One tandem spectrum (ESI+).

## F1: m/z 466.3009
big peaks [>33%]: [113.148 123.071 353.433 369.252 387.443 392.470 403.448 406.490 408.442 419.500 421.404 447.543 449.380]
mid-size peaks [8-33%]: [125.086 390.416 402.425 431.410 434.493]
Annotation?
Ion formula probably C22H44NO9+. Another ion of the same compound would help confirm this. Some main peaks are unassigned, so the spectrum may be mixed. RT 6.2 min.

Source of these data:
Sample origin: Homo sapiens
Mass spectrometer: LTQ Orbitrap Velos
Study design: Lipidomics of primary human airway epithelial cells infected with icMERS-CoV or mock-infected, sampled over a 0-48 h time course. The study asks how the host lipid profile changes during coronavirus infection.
Material: primary human airway epithelial cells
Time: 48 h
Method: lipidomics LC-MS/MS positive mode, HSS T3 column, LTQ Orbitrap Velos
Treatment: mock infection
Project: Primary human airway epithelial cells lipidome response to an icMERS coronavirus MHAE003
